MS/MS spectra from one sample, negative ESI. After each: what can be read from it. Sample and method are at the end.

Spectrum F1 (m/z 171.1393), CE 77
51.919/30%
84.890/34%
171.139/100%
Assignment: Composition C10H19O2-; not identified further. A better scan would help confirm this. The spectrum may be mixed. Retention 3.5 min.

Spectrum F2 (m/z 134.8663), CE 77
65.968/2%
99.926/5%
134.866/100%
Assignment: Likely inorganic or metal-containing ion. Retention 3.6 min.

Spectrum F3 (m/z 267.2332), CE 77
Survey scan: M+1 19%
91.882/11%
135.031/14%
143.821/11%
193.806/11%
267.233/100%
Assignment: Ion formula probably C17H31O2-. Retention 3.5 min.

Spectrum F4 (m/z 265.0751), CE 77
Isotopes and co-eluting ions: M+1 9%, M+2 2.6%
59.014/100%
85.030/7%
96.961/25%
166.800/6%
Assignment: Ion C10H17O6S-, likely [M-H]- of C10H18O6S; structure open. A better scan would help confirm this. Retention 3.5 min.

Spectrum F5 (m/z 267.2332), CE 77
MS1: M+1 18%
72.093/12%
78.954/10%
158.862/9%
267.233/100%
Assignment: Ion formula probably C17H31O2-. Retention 3.4 min.

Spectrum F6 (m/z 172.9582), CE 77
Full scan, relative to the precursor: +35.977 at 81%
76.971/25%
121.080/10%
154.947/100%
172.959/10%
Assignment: Composition C2H5O5S2-; not identified further. A better scan would help confirm this. Retention 3.5 min.

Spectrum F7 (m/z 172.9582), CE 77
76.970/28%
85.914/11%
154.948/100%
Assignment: Composition C2H5O5S2-; not identified further. A better scan would help confirm this. The spectrum may be mixed. Retention 3.4 min.

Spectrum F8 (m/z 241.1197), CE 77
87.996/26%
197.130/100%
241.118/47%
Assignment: Ion C11H17N2O4-, likely [M-H]- of C11H18N2O4; structure open. A better scan would help confirm this. The spectrum may be mixed. Retention 3.4 min.
Candidates for C11H18N2O4 [M-H]-, with the chance of each: Pyroglutamylleucine, CC(C)CC(NC(=O)C1CCC(=O)N1)C(=O)O, p=0.30; PyroglutamylIsoleucine, CCC(C)C(NC(=O)C1CCC(=O)N1)C(=O)O, p=0.14; none of these, p=0.56

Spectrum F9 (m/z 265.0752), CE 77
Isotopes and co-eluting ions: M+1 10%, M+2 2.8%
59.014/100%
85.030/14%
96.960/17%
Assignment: Ion C10H17O6S-, likely [M-H]- of C10H18O6S; structure open. A better scan would help confirm this. Retention 3.5 min.

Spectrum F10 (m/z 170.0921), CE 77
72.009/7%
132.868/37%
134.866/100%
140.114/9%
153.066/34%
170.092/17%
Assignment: Neutral losses: NH3 to 153.066. The spectrum may be mixed. Retention 3.6 min.

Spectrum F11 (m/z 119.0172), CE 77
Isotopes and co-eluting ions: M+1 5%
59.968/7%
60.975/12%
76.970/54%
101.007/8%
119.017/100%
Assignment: Main product ions: 101.007 C4H5OS-, 76.970 CHO2S-, 60.975 CHOS-. Ion formula probably C4H7O2S-. Likely class: Sulfonyls. Retention 3.6 min.

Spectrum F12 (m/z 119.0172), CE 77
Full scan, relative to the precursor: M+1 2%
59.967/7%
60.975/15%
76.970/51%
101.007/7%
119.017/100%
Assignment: Ion formula probably C4H7O2S-. Likely class: Sulfonyls. Retention 3.5 min.

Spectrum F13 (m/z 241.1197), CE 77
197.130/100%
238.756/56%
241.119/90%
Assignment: Ion C11H17N2O4-, likely [M-H]- of C11H18N2O4; structure open. A better scan would help confirm this. The spectrum may be mixed. Retention 3.5 min.
Candidates for C11H18N2O4 [M-H]-, with the chance of each: Pyroglutamylleucine, CC(C)CC(NC(=O)C1CCC(=O)N1)C(=O)O, p=0.42; PyroglutamylIsoleucine, CCC(C)C(NC(=O)C1CCC(=O)N1)C(=O)O, p=0.15; none of these, p=0.43

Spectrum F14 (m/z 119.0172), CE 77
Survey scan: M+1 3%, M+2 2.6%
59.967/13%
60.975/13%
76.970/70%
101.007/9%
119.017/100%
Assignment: Ion formula probably C4H7O2S-. Likely class: Sulfonyls. Retention 3.4 min.

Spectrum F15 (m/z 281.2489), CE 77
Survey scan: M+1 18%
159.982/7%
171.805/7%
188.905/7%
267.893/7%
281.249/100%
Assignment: Composition C18H33O2-; not identified further. May be an in-source fragment. Retention 3.5 min.

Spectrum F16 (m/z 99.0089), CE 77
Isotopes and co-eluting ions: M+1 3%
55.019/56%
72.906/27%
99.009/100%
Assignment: Ion C4H3O3-, likely [M-H]- of C4H4O3; structure open. Retention 3.5 min.
Candidates for C4H4O3 [M-H]-, with the chance of each: Succinic anhydride, O=C1CCC(=O)O1, p=0.15; O=C(O)C1=CC1O (in silico), p=0.03; none of these, p=0.82

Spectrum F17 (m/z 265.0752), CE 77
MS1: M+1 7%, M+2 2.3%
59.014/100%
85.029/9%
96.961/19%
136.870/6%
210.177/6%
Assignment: Ion C10H17O6S-, likely [M-H]- of C10H18O6S; structure open. A better scan would help confirm this. Retention 3.4 min.

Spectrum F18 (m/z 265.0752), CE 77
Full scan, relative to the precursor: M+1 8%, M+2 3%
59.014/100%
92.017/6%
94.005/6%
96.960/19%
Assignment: Ion formula probably C10H17O6S-. Retention 3.6 min.

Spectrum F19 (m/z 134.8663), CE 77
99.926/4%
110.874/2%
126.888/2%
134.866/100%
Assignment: Likely inorganic or metal-containing ion. A better scan would help confirm this. The spectrum may be mixed. Retention 3.4 min.

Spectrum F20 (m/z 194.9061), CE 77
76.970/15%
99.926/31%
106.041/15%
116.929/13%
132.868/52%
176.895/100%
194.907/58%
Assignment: Likely inorganic or metal-containing ion. Retention 3.4 min.

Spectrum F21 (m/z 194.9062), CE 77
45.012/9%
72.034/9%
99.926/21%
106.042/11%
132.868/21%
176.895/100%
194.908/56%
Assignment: Likely inorganic or metal-containing ion. A better scan would help confirm this. Retention 3.6 min.

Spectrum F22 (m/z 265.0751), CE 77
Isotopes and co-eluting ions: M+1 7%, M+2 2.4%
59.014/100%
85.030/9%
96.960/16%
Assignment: Ion C10H17O6S-, likely [M-H]- of C10H18O6S; structure open. A better scan would help confirm this. Retention 3.4 min.

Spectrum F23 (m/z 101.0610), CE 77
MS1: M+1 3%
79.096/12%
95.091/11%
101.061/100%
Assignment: Composition C5H9O2-; not identified further. A better scan would help confirm this. Retention 3.5 min.

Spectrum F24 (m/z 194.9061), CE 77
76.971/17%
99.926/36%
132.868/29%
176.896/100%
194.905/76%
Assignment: Likely inorganic or metal-containing ion. Retention 3.4 min.

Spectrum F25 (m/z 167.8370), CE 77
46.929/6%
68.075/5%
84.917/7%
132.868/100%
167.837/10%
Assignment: Likely inorganic or metal-containing ion. Retention 3.4 min.

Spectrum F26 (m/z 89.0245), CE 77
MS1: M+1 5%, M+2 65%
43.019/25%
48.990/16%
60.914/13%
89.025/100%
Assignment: Composition C3H5O3-; not identified further. Retention 3.5 min.

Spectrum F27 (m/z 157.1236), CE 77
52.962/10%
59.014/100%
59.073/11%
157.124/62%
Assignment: Ion C9H17O2-, likely [M-H]- of C9H18O2; structure open. The spectrum may be mixed. Retention 3.4 min.
Candidates for C9H18O2 [M-H]-, with the chance of each: Heptyl acetate, CCCCCCCOC(C)=O, p=0.28; none of these, p=0.72

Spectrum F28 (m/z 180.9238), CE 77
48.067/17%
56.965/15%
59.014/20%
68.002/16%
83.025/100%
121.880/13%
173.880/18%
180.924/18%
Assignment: No annotation. Retention 3.4 min.

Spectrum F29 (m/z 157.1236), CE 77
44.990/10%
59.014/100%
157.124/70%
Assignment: Ion C9H17O2-, likely [M-H]- of C9H18O2; structure open. A better scan would help confirm this. The spectrum may be mixed. Retention 3.5 min.
Candidates for C9H18O2 [M-H]-, with the chance of each: Heptyl acetate, CCCCCCCOC(C)=O, p=0.26; none of these, p=0.74

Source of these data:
Organism: Escherichia coli
Instrument: Thermo Orbitrap Exploris 240
Strain: clinical isolate
Treatment: untreated growth control
Material: bacterial cell pellet
Time: 2 h
Data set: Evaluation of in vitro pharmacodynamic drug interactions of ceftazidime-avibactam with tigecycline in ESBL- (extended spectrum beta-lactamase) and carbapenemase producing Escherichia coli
